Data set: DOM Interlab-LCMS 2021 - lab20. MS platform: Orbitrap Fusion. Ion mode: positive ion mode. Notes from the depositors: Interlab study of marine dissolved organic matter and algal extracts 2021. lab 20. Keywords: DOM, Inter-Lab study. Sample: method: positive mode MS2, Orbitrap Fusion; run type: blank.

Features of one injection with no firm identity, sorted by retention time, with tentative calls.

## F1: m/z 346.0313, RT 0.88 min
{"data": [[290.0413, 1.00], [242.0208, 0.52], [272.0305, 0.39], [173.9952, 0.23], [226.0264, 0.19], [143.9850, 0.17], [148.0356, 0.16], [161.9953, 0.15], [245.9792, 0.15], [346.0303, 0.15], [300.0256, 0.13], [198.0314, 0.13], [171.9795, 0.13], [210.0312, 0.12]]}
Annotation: Reads as iron adduct ion (FeC12H18O8+). (p = 0.87)

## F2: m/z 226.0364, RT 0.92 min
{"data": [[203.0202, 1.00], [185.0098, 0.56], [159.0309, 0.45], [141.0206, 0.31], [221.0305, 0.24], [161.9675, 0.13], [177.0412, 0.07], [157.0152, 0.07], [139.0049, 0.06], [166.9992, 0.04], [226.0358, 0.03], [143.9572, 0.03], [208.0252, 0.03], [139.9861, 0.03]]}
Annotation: Reads as calcium adduct ion (CaC8H12NO4+). (p = 0.88)

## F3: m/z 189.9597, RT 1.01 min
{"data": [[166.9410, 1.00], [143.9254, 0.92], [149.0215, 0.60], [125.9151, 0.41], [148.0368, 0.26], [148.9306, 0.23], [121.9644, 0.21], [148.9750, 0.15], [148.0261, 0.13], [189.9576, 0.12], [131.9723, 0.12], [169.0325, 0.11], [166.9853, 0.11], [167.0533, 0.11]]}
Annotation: Reads as inorganic or metal-containing ion. (p = 0.80)

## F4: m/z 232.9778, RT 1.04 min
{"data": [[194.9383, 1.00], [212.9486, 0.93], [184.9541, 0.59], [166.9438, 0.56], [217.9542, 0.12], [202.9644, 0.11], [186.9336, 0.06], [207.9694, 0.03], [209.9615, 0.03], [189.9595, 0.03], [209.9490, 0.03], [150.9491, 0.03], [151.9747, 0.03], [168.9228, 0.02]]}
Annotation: Reads as inorganic or metal-containing ion. (p = 0.80)

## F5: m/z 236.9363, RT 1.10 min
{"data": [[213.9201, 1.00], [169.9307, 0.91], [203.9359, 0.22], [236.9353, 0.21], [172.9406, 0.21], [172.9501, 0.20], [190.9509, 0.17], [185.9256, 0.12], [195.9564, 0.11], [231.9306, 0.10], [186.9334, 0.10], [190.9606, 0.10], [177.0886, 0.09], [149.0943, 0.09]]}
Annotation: Reads as inorganic or metal-containing ion. (p = 0.80)

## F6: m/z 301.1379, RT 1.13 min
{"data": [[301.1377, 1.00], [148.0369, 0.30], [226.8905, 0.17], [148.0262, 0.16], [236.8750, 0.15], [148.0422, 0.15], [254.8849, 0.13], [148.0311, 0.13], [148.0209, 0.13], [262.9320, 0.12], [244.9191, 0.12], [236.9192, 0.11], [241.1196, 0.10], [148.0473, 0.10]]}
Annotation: Best ion formula, uncertain: C16H22NaO4+. Another ion of the same compound would help confirm this.

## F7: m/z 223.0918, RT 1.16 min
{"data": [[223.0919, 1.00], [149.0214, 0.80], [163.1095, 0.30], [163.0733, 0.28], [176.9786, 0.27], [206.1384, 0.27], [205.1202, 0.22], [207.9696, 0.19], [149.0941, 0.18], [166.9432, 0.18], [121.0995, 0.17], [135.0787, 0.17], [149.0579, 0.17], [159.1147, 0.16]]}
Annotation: Composition C10H16NaO4+; not identified further. Another ion of the same compound would help confirm this.

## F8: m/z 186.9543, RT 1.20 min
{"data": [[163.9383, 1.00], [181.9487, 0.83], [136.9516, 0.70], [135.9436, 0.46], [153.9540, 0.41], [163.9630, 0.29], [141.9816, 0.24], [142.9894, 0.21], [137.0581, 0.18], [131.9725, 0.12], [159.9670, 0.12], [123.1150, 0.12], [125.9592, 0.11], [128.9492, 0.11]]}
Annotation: Reads as inorganic or metal-containing ion. (p = 0.80)

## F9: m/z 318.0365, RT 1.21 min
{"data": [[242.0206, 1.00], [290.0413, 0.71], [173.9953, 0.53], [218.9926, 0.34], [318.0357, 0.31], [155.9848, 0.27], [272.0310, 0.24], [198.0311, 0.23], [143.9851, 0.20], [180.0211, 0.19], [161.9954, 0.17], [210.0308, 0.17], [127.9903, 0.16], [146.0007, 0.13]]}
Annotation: Reads as iron adduct ion (FeC11H18O7+). (p = 0.90)

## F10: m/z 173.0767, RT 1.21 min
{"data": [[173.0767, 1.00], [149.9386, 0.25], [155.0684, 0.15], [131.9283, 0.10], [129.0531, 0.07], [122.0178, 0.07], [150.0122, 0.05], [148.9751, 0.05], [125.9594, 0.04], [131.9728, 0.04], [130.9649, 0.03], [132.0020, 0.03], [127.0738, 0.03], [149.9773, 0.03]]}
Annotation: Best ion formula, uncertain: C6H14NaO4+. This spectrum alone may not be enough to confirm it.

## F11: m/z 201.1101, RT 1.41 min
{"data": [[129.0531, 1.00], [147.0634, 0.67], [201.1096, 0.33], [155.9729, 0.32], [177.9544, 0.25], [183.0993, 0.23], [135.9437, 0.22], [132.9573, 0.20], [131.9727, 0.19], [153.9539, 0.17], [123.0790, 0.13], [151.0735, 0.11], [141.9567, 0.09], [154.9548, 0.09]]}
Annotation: Ion C10H17O4+, likely [M+H]+ of C10H16O4; structure open. (p = 0.85).
Peaks:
201.1096: C10H17O4+ precursor
183.0993: C10H15O3+ loss of H2O
151.0735: C9H11O2+ loss of CH6O2
147.0634: C6H11O4+ loss of C4H6
129.0531: C6H9O3+ loss of C4H8O
123.0790: C8H11O+ loss of C2H6O3

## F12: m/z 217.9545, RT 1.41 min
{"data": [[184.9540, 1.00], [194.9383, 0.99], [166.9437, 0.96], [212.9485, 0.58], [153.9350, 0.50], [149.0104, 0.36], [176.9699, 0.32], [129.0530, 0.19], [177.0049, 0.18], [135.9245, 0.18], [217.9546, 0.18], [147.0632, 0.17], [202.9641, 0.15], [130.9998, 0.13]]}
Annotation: Reads as inorganic or metal-containing ion. (p = 0.80)

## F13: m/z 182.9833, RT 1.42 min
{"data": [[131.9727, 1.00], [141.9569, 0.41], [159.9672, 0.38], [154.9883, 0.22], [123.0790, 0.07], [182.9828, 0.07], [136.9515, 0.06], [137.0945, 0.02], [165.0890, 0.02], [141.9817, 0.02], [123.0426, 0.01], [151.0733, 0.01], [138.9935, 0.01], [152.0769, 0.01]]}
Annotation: Reads as inorganic or metal-containing ion. (p = 0.80)

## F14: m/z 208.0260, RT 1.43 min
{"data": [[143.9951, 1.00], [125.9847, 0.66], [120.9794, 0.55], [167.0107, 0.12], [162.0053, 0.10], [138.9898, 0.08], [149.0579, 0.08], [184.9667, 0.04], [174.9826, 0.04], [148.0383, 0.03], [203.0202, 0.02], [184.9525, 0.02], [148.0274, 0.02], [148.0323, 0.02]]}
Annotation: Reads as calcium adduct ion (CaC8H10NO3+). (p = 0.80)

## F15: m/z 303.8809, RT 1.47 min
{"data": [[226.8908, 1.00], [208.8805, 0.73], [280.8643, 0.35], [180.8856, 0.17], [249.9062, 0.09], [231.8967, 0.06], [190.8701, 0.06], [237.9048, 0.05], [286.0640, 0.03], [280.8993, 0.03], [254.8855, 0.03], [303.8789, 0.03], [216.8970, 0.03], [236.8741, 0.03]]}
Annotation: Reads as inorganic or metal-containing ion. (p = 0.80)
